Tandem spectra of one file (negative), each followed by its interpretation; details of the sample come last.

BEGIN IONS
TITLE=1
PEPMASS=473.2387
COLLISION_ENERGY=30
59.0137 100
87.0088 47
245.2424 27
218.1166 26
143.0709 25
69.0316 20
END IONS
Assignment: Ion formula probably C23H37O10-. This ion alone may not settle the call. The spectrum may be mixed. RT 540 s.

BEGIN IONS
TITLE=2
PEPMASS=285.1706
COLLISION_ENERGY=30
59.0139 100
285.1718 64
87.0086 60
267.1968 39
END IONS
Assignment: Main product ions: 87.0086 C3H3O3-, 59.0139 C2H3O2-. Ion formula probably C15H25O5-. The spectrum may be mixed. RT 540 s.

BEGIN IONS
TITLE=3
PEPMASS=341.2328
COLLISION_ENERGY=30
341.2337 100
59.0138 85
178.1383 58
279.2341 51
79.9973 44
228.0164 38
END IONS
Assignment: Ion formula probably C19H33O5-. The spectrum may be mixed. RT 540 s.

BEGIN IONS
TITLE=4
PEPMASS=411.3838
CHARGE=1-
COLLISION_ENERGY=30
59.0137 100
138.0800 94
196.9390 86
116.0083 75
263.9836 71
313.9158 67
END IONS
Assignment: Ion formula probably C26H51O3-. The spectrum may be mixed. RT 540 s.

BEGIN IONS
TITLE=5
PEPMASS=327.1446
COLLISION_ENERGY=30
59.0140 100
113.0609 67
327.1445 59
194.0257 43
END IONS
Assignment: Ion formula probably C16H23O7-. The spectrum may be mixed. RT 540 s.

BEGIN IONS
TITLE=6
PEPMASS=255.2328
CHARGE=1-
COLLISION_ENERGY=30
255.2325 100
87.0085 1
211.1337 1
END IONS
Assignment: Ion formula probably C16H31O2-. A better scan would help confirm this. RT 540 s.

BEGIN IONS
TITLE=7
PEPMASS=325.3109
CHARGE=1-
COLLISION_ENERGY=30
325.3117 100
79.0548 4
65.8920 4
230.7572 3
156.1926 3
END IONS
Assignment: Ion formula C21H41O2-; adduct and structure open. A better scan would help confirm this. RT 540 s.

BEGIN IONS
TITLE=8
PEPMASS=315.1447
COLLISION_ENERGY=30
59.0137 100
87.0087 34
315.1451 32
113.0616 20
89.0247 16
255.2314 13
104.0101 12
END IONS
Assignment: Ion formula C15H23O7-; adduct and structure open. A better scan would help confirm this. RT 541 s.

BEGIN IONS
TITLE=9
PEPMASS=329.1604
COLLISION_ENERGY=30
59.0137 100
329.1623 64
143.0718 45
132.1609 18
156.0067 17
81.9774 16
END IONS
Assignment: Ion formula probably C16H25O7-. RT 541 s.

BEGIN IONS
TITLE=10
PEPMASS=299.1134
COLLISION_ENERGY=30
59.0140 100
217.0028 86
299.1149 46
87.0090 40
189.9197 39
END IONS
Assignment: Ion formula probably C14H19O7-. The spectrum may be mixed. RT 541 s.

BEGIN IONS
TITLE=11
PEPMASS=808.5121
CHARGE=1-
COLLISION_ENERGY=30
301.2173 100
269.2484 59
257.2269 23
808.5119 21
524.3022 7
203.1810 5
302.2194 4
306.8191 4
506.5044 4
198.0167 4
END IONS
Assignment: Probably PE 38:6, C43H74NO8P, as [M+HCOO]-. RT 541 s.

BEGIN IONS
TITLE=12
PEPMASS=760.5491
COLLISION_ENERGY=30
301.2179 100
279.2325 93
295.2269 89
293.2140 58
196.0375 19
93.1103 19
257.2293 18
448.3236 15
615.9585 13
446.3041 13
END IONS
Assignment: Assigned ions: 301.2179 C20H29O2-, 295.2269 C18H31O3-, 279.2325 C18H31O2-. Tentatively the lipid PE O-36:2;O2 (C41H80NO9P, [M-H]-). The spectrum may be mixed. RT 541 s.

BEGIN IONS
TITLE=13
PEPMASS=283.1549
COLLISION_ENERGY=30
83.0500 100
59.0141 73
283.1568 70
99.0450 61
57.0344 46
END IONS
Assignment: Fragment formulas: 99.0450 C5H7O2-, 83.0500 C5H7O-, 59.0141 C2H3O2-, 57.0344 C3H5O-. Ion formula probably C15H23O5-. The spectrum may be mixed. RT 541 s.

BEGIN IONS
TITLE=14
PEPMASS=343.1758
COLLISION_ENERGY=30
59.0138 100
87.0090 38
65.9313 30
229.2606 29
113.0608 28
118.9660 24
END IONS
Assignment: Ion formula probably C17H27O7-. The spectrum may be mixed. RT 541 s.

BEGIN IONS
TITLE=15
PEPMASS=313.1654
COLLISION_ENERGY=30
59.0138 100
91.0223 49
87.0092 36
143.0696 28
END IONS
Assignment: Ion formula probably C16H25O6-. A better scan would help confirm this. The spectrum may be mixed. RT 541 s.

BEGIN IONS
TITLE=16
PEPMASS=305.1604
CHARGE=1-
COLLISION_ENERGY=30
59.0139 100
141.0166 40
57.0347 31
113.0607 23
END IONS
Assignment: Ion formula C14H25O7-; adduct and structure open. A better scan would help confirm this. The spectrum may be mixed. RT 541 s.

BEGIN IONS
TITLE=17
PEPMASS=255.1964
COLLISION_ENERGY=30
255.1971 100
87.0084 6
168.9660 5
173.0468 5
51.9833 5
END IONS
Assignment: Ion formula C15H27O3-; adduct and structure open. The spectrum may be mixed. RT 542 s.

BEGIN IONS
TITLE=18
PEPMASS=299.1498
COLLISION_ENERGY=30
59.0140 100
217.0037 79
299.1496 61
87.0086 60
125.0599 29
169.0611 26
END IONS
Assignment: Ion formula probably C15H23O6-. A better scan would help confirm this. The spectrum may be mixed. RT 542 s.

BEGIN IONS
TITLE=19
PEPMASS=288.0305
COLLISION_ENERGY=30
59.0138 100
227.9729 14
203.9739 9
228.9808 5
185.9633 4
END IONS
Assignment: Formula candidates: C11H12Cl2N3O2- (72% of fragment height). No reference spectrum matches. The spectrum may be mixed. RT 542 s.

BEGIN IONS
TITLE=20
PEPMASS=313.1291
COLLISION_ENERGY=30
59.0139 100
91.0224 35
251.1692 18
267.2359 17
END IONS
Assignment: Ion formula probably C15H21O7-. A better scan would help confirm this. The spectrum may be mixed. RT 542 s.

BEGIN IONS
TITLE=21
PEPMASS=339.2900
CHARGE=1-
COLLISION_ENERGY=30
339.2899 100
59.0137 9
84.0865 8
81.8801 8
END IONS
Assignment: Ion formula probably C21H39O3-. The spectrum may be mixed. RT 542 s.

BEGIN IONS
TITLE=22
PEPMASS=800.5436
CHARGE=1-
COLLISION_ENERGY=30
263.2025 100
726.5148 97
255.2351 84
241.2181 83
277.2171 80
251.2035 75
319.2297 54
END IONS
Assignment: Ion formula probably C43H79NO10P-. RT 542 s.

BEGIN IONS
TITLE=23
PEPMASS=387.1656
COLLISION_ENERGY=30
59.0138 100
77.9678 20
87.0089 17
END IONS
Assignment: Ion formula probably C18H27O9-. The spectrum may be mixed. RT 543 s.

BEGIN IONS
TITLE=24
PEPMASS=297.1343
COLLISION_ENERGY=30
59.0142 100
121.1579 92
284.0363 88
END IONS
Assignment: Ion formula probably C15H21O6-. The spectrum may be mixed. RT 543 s.

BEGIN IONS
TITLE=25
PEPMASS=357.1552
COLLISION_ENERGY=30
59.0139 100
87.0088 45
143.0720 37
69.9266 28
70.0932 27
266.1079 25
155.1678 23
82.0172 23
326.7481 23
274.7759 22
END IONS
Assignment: Main product ions: 87.0088 C3H3O3-, 59.0139 C2H3O2-. Ion formula probably C17H25O8-. The spectrum may be mixed. RT 543 s.

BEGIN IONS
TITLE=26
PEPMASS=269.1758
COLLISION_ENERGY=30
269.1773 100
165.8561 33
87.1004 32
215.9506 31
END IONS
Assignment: Ion formula C15H25O4-; adduct and structure open. A better scan would help confirm this. The spectrum may be mixed. RT 543 s.

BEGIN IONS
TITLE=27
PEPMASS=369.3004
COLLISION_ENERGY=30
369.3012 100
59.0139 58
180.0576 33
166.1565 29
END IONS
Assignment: Ion formula probably C22H41O4-. The spectrum may be mixed. RT 543 s.

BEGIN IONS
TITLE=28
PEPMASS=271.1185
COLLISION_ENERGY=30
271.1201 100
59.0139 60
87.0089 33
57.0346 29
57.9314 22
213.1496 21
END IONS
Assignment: Ion formula probably C13H19O6-. The spectrum may be mixed. RT 543 s.

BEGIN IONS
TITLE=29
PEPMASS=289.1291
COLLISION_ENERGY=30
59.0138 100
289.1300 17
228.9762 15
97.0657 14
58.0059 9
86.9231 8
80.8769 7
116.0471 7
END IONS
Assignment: Ion formula probably C13H21O7-. The spectrum may be mixed. RT 544 s.

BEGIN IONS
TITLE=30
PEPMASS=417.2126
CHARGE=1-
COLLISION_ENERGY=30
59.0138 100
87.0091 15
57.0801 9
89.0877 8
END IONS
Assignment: Ion formula probably C20H33O9-. The spectrum may be mixed. RT 544 s.

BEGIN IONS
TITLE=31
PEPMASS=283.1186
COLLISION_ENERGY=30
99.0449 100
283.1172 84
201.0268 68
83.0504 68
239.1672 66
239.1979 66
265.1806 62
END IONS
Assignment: Ion formula probably C14H19O6-. The spectrum may be mixed. RT 544 s.

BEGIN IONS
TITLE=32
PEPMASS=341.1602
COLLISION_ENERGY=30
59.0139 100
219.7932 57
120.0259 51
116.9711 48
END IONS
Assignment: Ion formula probably C17H25O7-. The spectrum may be mixed. RT 544 s.

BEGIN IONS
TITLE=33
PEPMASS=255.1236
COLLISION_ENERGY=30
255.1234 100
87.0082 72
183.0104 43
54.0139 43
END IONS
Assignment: Ion formula probably C13H19O5-. The spectrum may be mixed. RT 544 s.

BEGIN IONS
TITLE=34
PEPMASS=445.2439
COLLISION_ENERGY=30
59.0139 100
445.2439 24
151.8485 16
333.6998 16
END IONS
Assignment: Ion formula probably C22H37O9-. A better scan would help confirm this. The spectrum may be mixed. RT 544 s.

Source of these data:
Sample origin: Caenorhabditis elegans
MS platform: Thermo Orbitrap ID-X Tribrid
Preparation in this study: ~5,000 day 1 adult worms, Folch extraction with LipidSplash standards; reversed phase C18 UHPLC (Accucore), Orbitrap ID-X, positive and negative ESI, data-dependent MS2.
Material: whole worms (day 1 adults)
Time: day 1 adult
Medium: NGM plates with OP50, 51 mM NaCl
Method: negative mode lipidomics, C18
Genotype: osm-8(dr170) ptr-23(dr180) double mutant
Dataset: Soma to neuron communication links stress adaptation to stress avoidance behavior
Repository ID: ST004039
